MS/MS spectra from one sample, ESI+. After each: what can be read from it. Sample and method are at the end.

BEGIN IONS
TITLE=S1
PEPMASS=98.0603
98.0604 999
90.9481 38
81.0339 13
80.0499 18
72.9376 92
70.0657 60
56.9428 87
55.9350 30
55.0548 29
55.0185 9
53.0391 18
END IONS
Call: The ion is C5H8NO+. May be an in-source fragment. The spectrum may be mixed. Elutes at 45 s. CE 57.

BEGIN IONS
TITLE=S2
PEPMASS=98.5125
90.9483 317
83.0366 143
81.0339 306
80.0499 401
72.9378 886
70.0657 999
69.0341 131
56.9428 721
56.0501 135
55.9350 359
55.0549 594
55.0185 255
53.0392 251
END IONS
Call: No confident match or formula. The spectrum may be mixed. Elutes at 47 s. CE 57.

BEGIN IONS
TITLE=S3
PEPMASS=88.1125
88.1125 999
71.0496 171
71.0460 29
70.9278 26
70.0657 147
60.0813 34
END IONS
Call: The ion is C5H14N+. This scan alone may not settle the call. Elutes at 45 s. CE 57.

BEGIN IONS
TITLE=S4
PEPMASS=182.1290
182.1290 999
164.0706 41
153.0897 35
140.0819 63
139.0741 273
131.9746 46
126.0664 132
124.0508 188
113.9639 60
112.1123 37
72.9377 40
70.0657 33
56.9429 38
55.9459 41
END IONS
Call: C9H16N3O+; most likely C9H15N3O as [M+H]+. No structure assigned. Estimated probability 0.86. Elutes at 46 s. CE 57.
Assigned peaks: 70.0657 = C4H8N+ | 112.1123 = C7H14N+ | 124.0508 = C5H6N3O+ | 126.0664 = C5H8N3O+ | 139.0741 = C6H9N3O+• | 140.0819 = C6H10N3O+ | 153.0897 = C7H11N3O+• | 182.1290 = C9H16N3O+ precursor

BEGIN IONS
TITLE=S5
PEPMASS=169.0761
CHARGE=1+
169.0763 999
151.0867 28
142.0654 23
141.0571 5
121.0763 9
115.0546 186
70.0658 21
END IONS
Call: [M+H]+ of C11H8N2; a weak lead is Norharman, c1ccc2c(c1)[nH]c1cnccc12 or something close to it. Class: Indoles and derivatives. Estimated probability 0.54. Elutes at 46 s. CE 57.
Chance of each structure for C11H8N2 [M+H]+: Norharman, c1ccc2c(c1)[nH]c1cnccc12: 0.38 | 5-Carboline, c1ccc2c(c1)[nH]c1ccncc12: 0.04 | other: 0.58
Assigned peaks: 115.0546 = C9H7+ | 142.0654 = C10H8N+ | 169.0763 = C11H9N2+ precursor

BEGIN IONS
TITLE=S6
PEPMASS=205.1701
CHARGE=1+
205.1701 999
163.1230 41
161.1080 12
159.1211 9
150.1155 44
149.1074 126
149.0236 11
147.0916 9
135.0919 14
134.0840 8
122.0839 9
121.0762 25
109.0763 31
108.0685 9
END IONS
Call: C13H21N2+; most likely C13H20N2 as [M+H]+. No structure assigned. Estimated probability 0.85. Elutes at 47 s. CE 57.
Assigned peaks: 109.0763 = C6H9N2+ | 121.0762 = C7H9N2+ | 135.0919 = C8H11N2+ | 147.0916 = C9H11N2+ | 149.1074 = C9H13N2+ | 150.1155 = C9H14N2+• | 161.1080 = C10H13N2+ | 163.1230 = C10H15N2+ | 205.1701 = C13H21N2+ precursor

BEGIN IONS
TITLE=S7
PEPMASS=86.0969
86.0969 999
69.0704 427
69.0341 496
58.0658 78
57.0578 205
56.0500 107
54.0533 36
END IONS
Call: C5H12N+; most likely C5H11N as [M+H]+. No structure assigned. Estimated probability 0.79. Elutes at 47 s. CE 57.
Chance of each structure for C5H11N [M+H]+: pentan-2-imine, CCCC(C)=N: 0.15 | Piperidine, C1CCNCC1: 0.10 | other: 0.75
Assigned peaks: 56.0500 = C3H6N+ | 58.0658 = C3H8N+ | 69.0704 = C5H9+ | 86.0969 = C5H12N+ precursor

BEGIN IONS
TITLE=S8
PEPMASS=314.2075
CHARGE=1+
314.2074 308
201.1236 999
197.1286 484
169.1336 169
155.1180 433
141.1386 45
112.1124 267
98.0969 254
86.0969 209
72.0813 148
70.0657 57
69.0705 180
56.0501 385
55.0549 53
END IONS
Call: C15H28N3O4+; most likely C15H27N3O4 as [M+H]+. No structure assigned. Class: Carboxylic acids and derivatives. Estimated probability 0.79. Elutes at 45 s. CE 57.
Assigned peaks: 55.0549 = C4H7+ | 56.0501 = C3H6N+ | 69.0705 = C5H9+ | 70.0657 = C4H8N+ | 72.0813 = C4H10N+ | 86.0969 = C5H12N+ | 98.0969 = C6H12N+ | 112.1124 = C7H14N+ | 141.1386 = C8H17N2+ | 155.1180 = C8H15N2O+ | 169.1336 = C9H17N2O+ | 197.1286 = C10H17N2O2+ | 201.1236 = C9H17N2O3+ | 314.2074 = C15H28N3O4+ precursor

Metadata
Mass spectrometer: Thermo Q Exactive HF hybrid Orbitrap
Dose: 20 µM
Run type: medium control
Medium: Brain Heart Infusion
Treatment: Piroxicam
Material: bacterial growth medium
Sample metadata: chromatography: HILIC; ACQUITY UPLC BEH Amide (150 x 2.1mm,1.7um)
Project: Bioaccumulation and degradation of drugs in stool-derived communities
